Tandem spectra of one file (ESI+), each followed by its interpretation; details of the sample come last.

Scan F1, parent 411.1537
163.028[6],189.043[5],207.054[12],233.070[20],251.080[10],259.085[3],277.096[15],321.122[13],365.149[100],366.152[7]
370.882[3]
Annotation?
Neutral losses: CH2O2 to 365.149. Candidate ion formulas, none certain: C14H27N4O8S+ 0.18. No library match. RT 2.1 min.

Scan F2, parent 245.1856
69.070[3],84.081[10] "C5H10N+",86.097[100] "C5H12N+",87.100[3],96.044[2],132.102[5] "C6H14NO2+",182.154[4],199.180[2],245.186[6] "C12H25N2O3+ (precursor)"
Best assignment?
[M+H]+ of C12H24N2O3; probably H-Ile-Leu-OH, CCC(C)C(N)C(=O)NC(CC(C)C)C(=O)O or a near isomer. Class: Carboxylic acids and derivatives. RT 2.1 min.
Chance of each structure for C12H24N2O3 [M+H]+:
- 30% Leucylleucine, CC(C)CC(N)C(=O)NC(CC(C)C)C(=O)O
- 8% H-Leu-Ile-OH, CCC(C)C(NC(=O)C(N)CC(C)C)C(=O)O
- 6% H-Ile-Leu-OH, CCC(C)C(N)C(=O)NC(CC(C)C)C(=O)O
- 4% Isoleucylisoleucine, CCC(C)C(N)C(=O)NC(C(=O)O)C(C)CC
- 52% other

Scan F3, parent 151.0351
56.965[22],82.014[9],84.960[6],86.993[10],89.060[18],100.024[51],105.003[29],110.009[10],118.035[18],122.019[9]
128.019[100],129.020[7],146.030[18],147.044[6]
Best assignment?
Likely magnesium adduct ion: MgC5H7N2O2+. This scan alone may not settle the call. RT 2.1 min.

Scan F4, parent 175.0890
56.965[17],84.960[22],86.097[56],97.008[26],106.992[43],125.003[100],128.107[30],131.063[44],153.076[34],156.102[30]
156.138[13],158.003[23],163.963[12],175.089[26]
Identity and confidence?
By mass alone: 128.107 C7H14NO+, 86.097 C5H12N+. Commonly read as 86.097 (leucine or isoleucine immonium), though other structures fit. Formula: undetermined. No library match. RT 2.1 min.

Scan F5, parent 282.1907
87.044[3],89.060[100] "C4H9O2+",107.070[2],133.086[36],177.112[22] "C8H17O4+",188.071[4],235.951[3],258.937[2],258.968[2],282.191[26] "C12H28NO6+ (precursor)"
Which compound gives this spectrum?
[M+NH4]+ of C12H24O6, probably 18-Crown-6, C1COCCOCCOCCOCCOCCO1. Class: Organooxygen compounds. RT 2.1 min.
Chance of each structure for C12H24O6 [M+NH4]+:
- 79% 18-Crown-6, C1COCCOCCOCCOCCOCCO1
- 21% other

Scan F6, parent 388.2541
62.060[5],87.044[4],89.060[100] "C4H9O2+",133.086[71],177.112[17] "C8H17O4+",221.138[3],239.149[3],283.175[3],318.904[8],327.201[33] "C14H31O8+"
336.915[5],346.899[13],364.910[12],371.229[3]
Annotation?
[M+NH4]+ of C16H34O9, probably Octaethylene glycol, OCCOCCOCCOCCOCCOCCOCCOCCO. Class: Organooxygen compounds. RT 2.2 min.
Chance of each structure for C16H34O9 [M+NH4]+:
- 87% Octaethylene glycol, OCCOCCOCCOCCOCCOCCOCCOCCO
- 13% other

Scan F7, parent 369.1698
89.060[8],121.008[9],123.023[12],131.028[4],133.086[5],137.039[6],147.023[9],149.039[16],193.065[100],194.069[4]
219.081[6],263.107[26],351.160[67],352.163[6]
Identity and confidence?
Neutral losses: H2O to 351.160. By mass alone: 89.060 C4H9O2+. Formula: undetermined. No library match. RT 2.2 min.

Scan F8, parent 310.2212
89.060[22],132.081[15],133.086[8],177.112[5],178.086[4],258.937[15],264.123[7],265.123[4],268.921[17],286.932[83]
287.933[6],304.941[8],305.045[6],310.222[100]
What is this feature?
Best ion formula, uncertain: C14H32NO6+. This scan alone may not settle the call. RT 2.2 min.

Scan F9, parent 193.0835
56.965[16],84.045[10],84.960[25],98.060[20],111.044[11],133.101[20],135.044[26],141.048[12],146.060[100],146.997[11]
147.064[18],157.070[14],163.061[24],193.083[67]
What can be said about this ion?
Ion formula C9H14NaO3+; adduct and structure open. This ion alone may not settle the call. Much of the strong signal is not assigned to this ion. RT 2.2 min.

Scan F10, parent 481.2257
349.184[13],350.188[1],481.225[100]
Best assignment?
Likely formula C20H34N4O8 ([M+Na]+, ion C20H34N4NaO8+). This ion alone may not settle the call. RT 2.2 min.

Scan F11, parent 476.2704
87.044[3],89.060[100] "C4H9O2+",90.063[2],133.086[71],134.089[2],177.112[16] "C8H17O4+",221.139[2],239.149[3],283.175[3],327.201[50] "C14H31O8+"
328.205[5]
Annotation?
Likely formula C19H38O12 ([M+NH4]+, ion C19H42NO12+). RT 2.2 min.
Chance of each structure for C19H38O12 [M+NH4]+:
- 14% OCCOCCOCCOCCOCCOCCOCCOC1OCC(O)C(O)C1O (in silico)
- 3% OCCOCCOCCOCCOCCOCCOCCOC1OC(CO)C(O)C1O (in silico)
- 83% other

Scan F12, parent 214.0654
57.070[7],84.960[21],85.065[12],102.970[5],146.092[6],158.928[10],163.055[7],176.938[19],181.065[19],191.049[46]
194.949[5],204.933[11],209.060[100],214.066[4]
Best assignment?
Likely calcium adduct ion: CaC10H12N3+. RT 2.2 min.

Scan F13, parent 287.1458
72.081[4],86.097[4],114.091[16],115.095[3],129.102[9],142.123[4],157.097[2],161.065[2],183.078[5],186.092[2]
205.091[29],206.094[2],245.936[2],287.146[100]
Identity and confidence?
By mass alone: 86.097 C5H12N+, 72.081 C4H10N+. Formula: undetermined. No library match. RT 2.2 min.

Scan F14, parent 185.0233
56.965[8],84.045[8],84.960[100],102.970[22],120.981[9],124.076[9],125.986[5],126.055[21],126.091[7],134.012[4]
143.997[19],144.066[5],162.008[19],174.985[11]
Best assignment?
Likely calcium adduct ion: CaC5H9N2O3+. RT 2.3 min.

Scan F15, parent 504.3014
68.050[5],73.029[5] "C3H5O2+",86.060[4],87.044[5] "C4H7O2+",89.060[100] "C4H9O2+",90.063[5],132.066[6],133.086[89],177.112[17] "C8H17O4+",226.105[19]
227.125[4],301.072[23],327.201[96] "C14H31O8+",504.298[12] "C21H46NO12+ (precursor)"
What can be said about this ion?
Likely formula C21H42O12 ([M+NH4]+, ion C21H46NO12+). Class: Organooxygen compounds. RT 2.3 min.

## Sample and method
Sample origin: Homo sapiens
Acquired on: Q Exactive
Study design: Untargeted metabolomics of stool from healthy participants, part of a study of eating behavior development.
Sample: method: C18 RP-UHPLC, Q Exactive, positive mode; material: stool; extract: ethanol-water (9:1); clinical group: healthy
Data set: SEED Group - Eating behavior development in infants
Tags: Metabolomics
